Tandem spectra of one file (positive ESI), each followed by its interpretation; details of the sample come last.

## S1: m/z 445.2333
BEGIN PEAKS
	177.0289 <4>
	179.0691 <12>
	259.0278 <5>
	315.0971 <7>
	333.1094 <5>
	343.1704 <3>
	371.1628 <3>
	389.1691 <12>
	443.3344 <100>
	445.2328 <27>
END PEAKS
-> Tentative composition C20H39NaO7P+. Some main peaks are unassigned, so the spectrum may be mixed. Elutes at 11.1 min.

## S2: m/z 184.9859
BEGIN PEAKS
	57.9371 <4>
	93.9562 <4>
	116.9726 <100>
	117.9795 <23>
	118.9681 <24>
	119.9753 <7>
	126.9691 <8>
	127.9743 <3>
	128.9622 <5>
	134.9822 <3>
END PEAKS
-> Reads as inorganic or metal-containing ion. Elutes at 11.1 min.

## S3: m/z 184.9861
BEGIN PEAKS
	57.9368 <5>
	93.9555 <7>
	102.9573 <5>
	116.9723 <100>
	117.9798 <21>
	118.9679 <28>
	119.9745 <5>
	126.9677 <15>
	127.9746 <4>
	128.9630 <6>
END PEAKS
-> Reads as inorganic or metal-containing ion. Elutes at 11.2 min.

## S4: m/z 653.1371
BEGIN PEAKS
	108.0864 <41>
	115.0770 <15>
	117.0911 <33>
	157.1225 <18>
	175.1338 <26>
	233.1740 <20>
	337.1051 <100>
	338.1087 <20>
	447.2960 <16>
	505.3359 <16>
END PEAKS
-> No formula scored well. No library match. Elutes at 11.3 min.

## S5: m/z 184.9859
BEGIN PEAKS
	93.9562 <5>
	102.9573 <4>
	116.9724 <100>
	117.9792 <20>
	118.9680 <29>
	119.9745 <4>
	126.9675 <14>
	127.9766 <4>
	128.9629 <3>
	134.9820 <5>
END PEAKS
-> Reads as inorganic or metal-containing ion. Elutes at 11.3 min.

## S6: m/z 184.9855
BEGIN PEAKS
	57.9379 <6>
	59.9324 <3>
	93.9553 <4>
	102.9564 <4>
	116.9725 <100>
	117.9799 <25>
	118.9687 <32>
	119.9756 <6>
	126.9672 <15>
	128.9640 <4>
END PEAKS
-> Reads as inorganic or metal-containing ion. Elutes at 11.4 min.

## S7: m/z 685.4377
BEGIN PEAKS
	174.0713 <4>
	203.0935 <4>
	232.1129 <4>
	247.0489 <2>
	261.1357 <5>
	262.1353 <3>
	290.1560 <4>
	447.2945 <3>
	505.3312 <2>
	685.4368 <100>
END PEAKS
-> Ion formula C42H63NaO4P+; adduct and structure open. Another ion of the same compound would help confirm this. Elutes at 11.4 min.

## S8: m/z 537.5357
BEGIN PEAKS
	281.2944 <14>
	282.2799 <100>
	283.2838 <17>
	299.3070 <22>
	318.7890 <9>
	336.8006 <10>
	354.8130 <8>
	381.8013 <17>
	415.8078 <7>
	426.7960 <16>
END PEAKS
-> Tentatively N-[2-(hexadecanoylamino)ethyl]hexadecanamide, CCCCCCCCCCCCCCCC(=O)NCCNC(=O)CCCCCCCCCCCCCCC or a related isomer (C34H68N2O2, [M+H]+). Elutes at 11.4 min.
Peak formulas, by exact mass: 299.3070: C18H39N2O+; 282.2799: C18H36NO+; 281.2944: C18H37N2+
Structure candidates for C34H68N2O2 [M+H]+, most likely first: N-[2-(hexadecanoylamino)ethyl]hexadecanamide, CCCCCCCCCCCCCCCC(=O)NCCNC(=O)CCCCCCCCCCCCCCC, p=0.65; something else, p=0.35

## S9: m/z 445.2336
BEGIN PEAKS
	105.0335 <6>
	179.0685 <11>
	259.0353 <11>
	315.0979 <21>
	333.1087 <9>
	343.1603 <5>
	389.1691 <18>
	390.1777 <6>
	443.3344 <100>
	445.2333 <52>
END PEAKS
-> Tentative composition C20H39NaO7P+. Elutes at 11.6 min.

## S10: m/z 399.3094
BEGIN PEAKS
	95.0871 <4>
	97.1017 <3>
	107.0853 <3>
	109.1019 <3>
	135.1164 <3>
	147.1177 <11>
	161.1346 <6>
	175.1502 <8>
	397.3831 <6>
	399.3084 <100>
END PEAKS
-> Formula candidates: C23H43O5+ 0.63; C30H39+ 0.10. Top candidate: [M+H]+ of C23H42O5. Under C23H43O5+: peaks explained: 175.1502 C13H19+, 161.1346 C12H17+, 147.1177 C11H15+, 135.1164 C10H15+, 109.1019 C8H13+, 107.0853 C8H11+, 97.1017 C7H13+, 95.0871 C7H11+. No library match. Elutes at 11.8 min.

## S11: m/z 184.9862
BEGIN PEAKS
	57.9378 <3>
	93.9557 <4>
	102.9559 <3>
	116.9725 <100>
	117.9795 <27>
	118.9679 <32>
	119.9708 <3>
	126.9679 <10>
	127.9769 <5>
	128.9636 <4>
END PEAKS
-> Reads as inorganic or metal-containing ion. Elutes at 12.0 min.

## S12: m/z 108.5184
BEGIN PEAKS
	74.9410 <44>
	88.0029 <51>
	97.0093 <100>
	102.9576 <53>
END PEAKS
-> Reads as inorganic or metal-containing ion. This scan alone may not settle the call. Elutes at 12.2 min.

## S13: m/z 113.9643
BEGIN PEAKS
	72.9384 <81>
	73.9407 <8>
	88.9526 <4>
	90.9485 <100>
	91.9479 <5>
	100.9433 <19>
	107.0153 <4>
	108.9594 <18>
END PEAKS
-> Reads as inorganic or metal-containing ion. Elutes at 12.4 min.

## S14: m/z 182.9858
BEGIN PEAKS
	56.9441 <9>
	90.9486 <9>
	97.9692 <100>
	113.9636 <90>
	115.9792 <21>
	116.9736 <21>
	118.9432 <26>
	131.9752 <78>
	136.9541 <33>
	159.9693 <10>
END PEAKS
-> Reads as inorganic or metal-containing ion. Elutes at 12.5 min.

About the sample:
Sample origin: Homo sapiens
Mass spectrometer: maXis
Preparation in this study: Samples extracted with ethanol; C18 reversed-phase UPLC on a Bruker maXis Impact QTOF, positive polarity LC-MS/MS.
Material: oral cavity swab
Clinical group: healthy late preterm infant
Method: C18 RP-UPLC maXis Impact positive mode
